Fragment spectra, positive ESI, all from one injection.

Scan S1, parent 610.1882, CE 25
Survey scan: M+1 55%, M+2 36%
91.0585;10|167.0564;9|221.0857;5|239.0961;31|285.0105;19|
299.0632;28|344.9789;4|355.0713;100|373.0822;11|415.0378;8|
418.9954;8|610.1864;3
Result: Reads as siloxane background ion. Estimated probability 0.95. Retention time: 1410 s.

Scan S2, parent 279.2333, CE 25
80.9488;70|81.0708;39 <C6H9+ (loss of C12H22O2)>|93.0704;16 <C7H9+ (loss of C11H22O2)>|95.0865;44 <C7H11+ (loss of C11H20O2)>|107.0863;14 <C8H11+ (loss of C10H20O2)>|
109.1021;27 <C8H13+ (loss of C10H18O2)>|121.1019;26 <C9H13+ (loss of C9H18O2)>|123.1178;20 <C9H15+ (loss of C9H16O2)>|135.1173;14 <C10H15+ (loss of C8H16O2)>|149.0241;61|
164.9216;17|243.2105;18|261.2223;29|279.2324;100 <C18H31O2+ precursor>
Result: Composition C18H31O2+; not identified further. Estimated probability 1.00. The spectrum may be mixed. Retention time: 1411 s.

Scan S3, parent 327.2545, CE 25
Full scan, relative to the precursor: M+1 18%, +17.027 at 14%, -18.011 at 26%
81.0709;25 <C6H9+>|83.0864;19 <C6H11+>|89.0606;13|95.0865;28 <C7H11+>|97.1020;20 <C7H13+>|
109.1025;24 <C8H13+>|111.1180;16 <C8H15+>|121.1021;12 <C9H13+>|123.1178;21 <C9H15+>|135.1178;13 <C10H15+ (loss of C9H20O4)>|
217.1958;14|271.2268;30|295.2269;25|327.2539;100 <C19H35O4+ precursor>
Result: Composition C19H35O4+; not identified further. Estimated probability 0.98. Retention time: 1411 s.

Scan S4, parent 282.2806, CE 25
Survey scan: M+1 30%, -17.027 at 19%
81.0708;6 <C6H9+>|83.0865;11 <C6H11+ (loss of C12H25NO)>|84.9607;5|90.9776;11|95.0865;9 <C7H11+ (loss of C11H25NO)>|
97.1021;10 <C7H13+ (loss of C11H23NO)>|111.0812;6 <C7H11O+ (loss of C11H25N)>|121.1016;6 <C9H13+ (loss of C9H23NO)>|135.1183;10 <C10H15+ (loss of C8H21NO)>|149.1335;6 <C11H17+ (loss of C7H19NO)>|
247.2424;15|264.2016;7|265.2538;12 <C18H33O+ (loss of NH3)>|282.2799;100 <C18H36NO+ precursor>
Result: Composition C18H36NO+; not identified further. Estimated probability 1.00. Retention time: 1411 s.

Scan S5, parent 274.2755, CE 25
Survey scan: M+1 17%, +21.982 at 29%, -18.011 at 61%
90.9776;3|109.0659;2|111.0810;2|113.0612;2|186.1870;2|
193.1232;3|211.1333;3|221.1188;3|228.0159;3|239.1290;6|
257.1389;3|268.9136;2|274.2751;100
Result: Tentative composition C16H36NO2+. Retention time: 1411 s.

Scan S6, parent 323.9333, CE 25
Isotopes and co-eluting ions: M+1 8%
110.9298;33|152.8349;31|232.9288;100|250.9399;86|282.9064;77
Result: Reads as inorganic or metal-containing ion. Estimated probability 0.80. Retention time: 1412 s.

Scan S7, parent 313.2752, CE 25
81.0708;14 <C6H9+>|83.0864;15 <C6H11+>|90.9775;12|95.0864;24 <C7H11+>|97.1020;16 <C7H13+>|
109.1021;15 <C8H13+>|123.1179;12 <C9H15+ (loss of C10H22O3)>|217.1956;12|248.9019;19|266.9115;14|
271.2274;33|277.2172;16|295.2280;21|313.2752;100 <C19H37O3+ precursor>
Result: Composition C19H37O3+; not identified further. May be an in-source fragment. Estimated probability 0.99. The spectrum may be mixed. Retention time: 1412 s.

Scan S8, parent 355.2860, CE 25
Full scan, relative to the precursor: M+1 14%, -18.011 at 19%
81.0707;27 <C6H9+>|83.0863;14 <C6H11+>|90.9775;15|95.0867;34 <C7H11+>|97.1019;24 <C7H13+>|
109.1020;23 <C8H13+>|123.1179;12 <C9H15+>|245.2291;15 <C18H29+ (loss of C3H10O4)>|253.2539;11 <C17H33O+ (loss of C4H6O3)>|263.2379;20|
295.2285;11 <C18H31O3+ (loss of C3H8O)>|308.9012;75|331.9162;19|355.2879;100 <C21H39O4+ precursor>
Result: Composition C21H39O4+; not identified further. May be an in-source fragment. Estimated probability 0.99. Retention time: 1412 s.

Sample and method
Instrument: Thermo Q Exactive Plus Orbitrap
Study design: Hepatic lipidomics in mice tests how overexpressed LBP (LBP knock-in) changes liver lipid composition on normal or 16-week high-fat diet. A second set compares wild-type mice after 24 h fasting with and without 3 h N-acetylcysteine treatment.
Run type: pooled QC
Method: positive mode, reversed phase C18
Sample metadata: material: Liver; chromatography: Reversed phase; ACQUITY UPLC CSH C18 (100 x 2.1mm,1.7um)
Title: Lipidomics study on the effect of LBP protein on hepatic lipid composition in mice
